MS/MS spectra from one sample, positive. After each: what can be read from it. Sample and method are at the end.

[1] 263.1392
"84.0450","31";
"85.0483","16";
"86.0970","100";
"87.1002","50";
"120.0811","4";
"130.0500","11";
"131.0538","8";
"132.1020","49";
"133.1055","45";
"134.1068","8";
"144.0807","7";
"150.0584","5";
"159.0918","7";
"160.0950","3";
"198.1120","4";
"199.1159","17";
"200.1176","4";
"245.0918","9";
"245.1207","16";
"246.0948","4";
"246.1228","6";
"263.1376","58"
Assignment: Tentative composition C14H19N2O3+. This scan alone may not settle the call. Estimated probability 0.72. Eluted at 74 s.
Chance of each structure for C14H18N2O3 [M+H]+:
  Reposal, CCC1(C2=CC3CCC(C2)C3)C(=O)NC(=O)NC1=O (30%)
  Cc1cc(NC(=O)c2cc(C(C)(C)C)oc2C)no1 (8%)
  other (62%)
Peak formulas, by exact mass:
  m/z 263.1376 precursor
  m/z 198.1120 C10H16NO3+ loss of C4H3N
  m/z 159.0918 C10H11N2+
  m/z 144.0807 C10H10N+
  m/z 132.1020 C6H14NO2+
  m/z 130.0500 C5H8NO3+
  m/z 86.0970 C5H12N+
  m/z 84.0450 C4H6NO+

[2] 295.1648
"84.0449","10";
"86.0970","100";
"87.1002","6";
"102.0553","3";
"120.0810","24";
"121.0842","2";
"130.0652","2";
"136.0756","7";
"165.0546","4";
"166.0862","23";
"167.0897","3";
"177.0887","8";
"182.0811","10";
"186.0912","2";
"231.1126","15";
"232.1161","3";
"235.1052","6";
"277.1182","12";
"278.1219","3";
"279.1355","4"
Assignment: Tentatively H-Leu-Tyr-OH, CC(C)CC(N)C(=O)NC(Cc1ccc(O)cc1)C(=O)O or a related isomer (C15H22N2O4, [M+H]+). Estimated probability 0.54. Eluted at 68 s.
Chance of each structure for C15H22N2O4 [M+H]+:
  H-Leu-Tyr-OH, CC(C)CC(N)C(=O)NC(Cc1ccc(O)cc1)C(=O)O (54%)
  Ile-Tyr, CCC(C)C(N)C(=O)NC(Cc1ccc(O)cc1)C(=O)O (11%)
  other (35%)
Peak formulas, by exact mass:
  m/z 231.1126 C13H15N2O2+ loss of C2H8O2
  m/z 182.0811 C9H12NO3+
  m/z 166.0862 C9H12NO2+
  m/z 136.0756 C8H10NO+
  m/z 120.0810 C8H10N+
  m/z 86.0970 C5H12N+
  m/z 84.0449 C4H6NO+

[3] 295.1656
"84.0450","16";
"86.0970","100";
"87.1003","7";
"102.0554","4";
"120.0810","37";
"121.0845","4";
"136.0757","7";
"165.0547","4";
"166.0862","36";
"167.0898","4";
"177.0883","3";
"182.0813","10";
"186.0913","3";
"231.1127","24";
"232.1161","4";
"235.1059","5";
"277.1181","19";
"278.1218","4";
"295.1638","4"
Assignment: Tentatively H-Leu-Tyr-OH, CC(C)CC(N)C(=O)NC(Cc1ccc(O)cc1)C(=O)O or a related isomer (C15H22N2O4, [M+H]+). Estimated probability 0.55. Eluted at 73 s.
Chance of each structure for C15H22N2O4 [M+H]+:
  H-Leu-Tyr-OH, CC(C)CC(N)C(=O)NC(Cc1ccc(O)cc1)C(=O)O (55%)
  Ile-Tyr, CCC(C)C(N)C(=O)NC(Cc1ccc(O)cc1)C(=O)O (11%)
  other (34%)
Peak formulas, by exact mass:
  m/z 295.1638 precursor
  m/z 231.1127 C13H15N2O2+ loss of C2H8O2
  m/z 182.0813 C9H12NO3+
  m/z 166.0862 C9H12NO2+
  m/z 136.0757 C8H10NO+
  m/z 120.0810 C8H10N+
  m/z 86.0970 C5H12N+
  m/z 84.0450 C4H6NO+

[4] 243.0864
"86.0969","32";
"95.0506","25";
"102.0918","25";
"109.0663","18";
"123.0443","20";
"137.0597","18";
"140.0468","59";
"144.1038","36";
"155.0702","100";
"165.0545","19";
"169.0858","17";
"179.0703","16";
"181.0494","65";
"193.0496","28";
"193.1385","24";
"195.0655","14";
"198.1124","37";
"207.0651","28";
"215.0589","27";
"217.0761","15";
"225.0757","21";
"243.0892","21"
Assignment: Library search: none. No confident formula. Neutral losses: H2O to 225.0757, 2 H2O to 207.0651, CH2O2 + H2O to 179.0703, C2H2O3 to 169.0858. By mass alone: 123.0443 C7H7O2+. Eluted at 73 s.

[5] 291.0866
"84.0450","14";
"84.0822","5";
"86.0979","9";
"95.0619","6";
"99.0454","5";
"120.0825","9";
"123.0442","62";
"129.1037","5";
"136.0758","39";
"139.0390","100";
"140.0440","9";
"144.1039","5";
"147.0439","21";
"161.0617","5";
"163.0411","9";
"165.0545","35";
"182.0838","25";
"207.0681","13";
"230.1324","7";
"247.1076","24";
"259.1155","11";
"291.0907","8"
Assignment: Tentatively epicatechin, Oc1cc(O)c2c(c1)OC(c1ccc(O)c(O)c1)C(O)C2 (C15H14O6, [M+H]+). Estimated probability 0.60. Eluted at 71 s.
Chance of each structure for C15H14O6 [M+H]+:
  epicatechin, Oc1cc(O)c2c(c1)OC(c1ccc(O)c(O)c1)C(O)C2 (60%)
  Oc1cc(O)c(CC2OC2c2ccc(O)c(O)c2)c(O)c1 (3%)
  2-(2,3-dihydroxyphenyl)-3,4-dihydro-2H-chromene-3,5,7-triol, Oc1cc(O)c2c(c1)OC(c1cccc(O)c1O)C(O)C2 (3%)
  other (34%)
Peak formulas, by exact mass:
  m/z 165.0545 C9H9O3+
  m/z 147.0439 C9H7O2+
  m/z 139.0390 C7H7O3+
  m/z 123.0442 C7H7O2+

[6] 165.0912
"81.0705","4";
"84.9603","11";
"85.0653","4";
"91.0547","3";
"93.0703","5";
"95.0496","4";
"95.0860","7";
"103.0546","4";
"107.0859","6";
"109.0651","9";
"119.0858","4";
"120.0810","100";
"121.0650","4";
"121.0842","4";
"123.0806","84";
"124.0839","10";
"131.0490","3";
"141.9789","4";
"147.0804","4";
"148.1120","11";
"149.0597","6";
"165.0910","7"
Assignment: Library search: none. No confident formula. Neutral losses: C2H2O to 123.0806. By mass alone: 120.0810 C8H10N+, 109.0651 C7H9O+, 107.0859 C8H11+, 95.0860 C7H11+, 93.0703 C7H9+. Eluted at 74 s.

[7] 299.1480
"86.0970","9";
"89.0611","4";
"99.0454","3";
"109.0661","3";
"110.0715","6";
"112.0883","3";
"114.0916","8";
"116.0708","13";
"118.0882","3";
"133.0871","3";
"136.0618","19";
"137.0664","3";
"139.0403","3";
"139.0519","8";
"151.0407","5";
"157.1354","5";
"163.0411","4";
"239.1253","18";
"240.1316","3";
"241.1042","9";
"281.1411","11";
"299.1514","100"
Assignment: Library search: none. No confident formula. By mass alone: 116.0708 C5H10NO2+, 114.0916 C6H12NO+, 86.0970 C5H12N+. Eluted at 69 s.

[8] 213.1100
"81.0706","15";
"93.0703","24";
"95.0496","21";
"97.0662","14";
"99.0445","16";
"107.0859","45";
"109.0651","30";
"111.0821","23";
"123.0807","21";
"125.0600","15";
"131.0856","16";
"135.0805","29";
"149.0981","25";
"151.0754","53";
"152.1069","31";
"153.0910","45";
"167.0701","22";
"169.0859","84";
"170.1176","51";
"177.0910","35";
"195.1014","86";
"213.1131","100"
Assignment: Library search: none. No confident formula. Eluted at 74 s.

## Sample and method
Listed for the study as a whole: Homo sapiens, environmental samples
MS platform: Orbitrap (Q-Exactive)
Preparation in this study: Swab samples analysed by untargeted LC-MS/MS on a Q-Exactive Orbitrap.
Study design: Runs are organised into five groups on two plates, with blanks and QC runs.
Material: swab
MassIVE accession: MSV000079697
